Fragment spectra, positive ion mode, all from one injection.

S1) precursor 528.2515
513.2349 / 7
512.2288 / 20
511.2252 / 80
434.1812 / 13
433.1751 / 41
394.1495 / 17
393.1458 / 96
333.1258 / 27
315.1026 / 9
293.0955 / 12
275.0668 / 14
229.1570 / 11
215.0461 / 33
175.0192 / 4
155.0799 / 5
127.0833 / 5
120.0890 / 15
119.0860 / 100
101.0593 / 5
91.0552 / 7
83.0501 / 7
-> Best ion formula, uncertain: C29H39NO6P+. Eluted at 5.0 min.

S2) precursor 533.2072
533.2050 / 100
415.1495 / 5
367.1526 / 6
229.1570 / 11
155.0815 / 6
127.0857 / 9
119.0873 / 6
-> Best ion formula, uncertain: C29H35NaO6P+. Another ion of the same compound would help confirm this. Eluted at 5.1 min.

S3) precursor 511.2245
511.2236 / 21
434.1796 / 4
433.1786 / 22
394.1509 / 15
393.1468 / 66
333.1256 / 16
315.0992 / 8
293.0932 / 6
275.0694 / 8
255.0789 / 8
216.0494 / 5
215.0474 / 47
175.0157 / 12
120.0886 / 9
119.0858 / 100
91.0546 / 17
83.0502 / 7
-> Best ion formula, uncertain: C29H36O6P+. Eluted at 5.0 min.
Annotated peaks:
- m/z 511.2236 precursor
- m/z 433.1786 C23H30O6P+
- m/z 393.1468 C20H26O6P+
- m/z 333.1256 C18H22O4P+
- m/z 315.0992 C14H20O6P+
- m/z 275.0694 C11H16O6P+
- m/z 255.0789 C12H16O4P+
- m/z 215.0474 C9H12O4P+
- m/z 175.0157 C6H8O4P+
- m/z 119.0858 C9H11+
- m/z 91.0546 C7H7+
- m/z 83.0502 C5H7O+
Candidates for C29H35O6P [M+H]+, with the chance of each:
- CC(C)(c1ccccc1)c1ccc(OP2(=O)OCC(CO)(CO)CO2)c(C(C)(C)c2ccccc2)c1 (in silico) 0.10
- none of these 0.90

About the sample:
Source: Escherichia coli
Acquired on: impact HD
Sample metadata: extract: methanol-water (4:1)
Dataset: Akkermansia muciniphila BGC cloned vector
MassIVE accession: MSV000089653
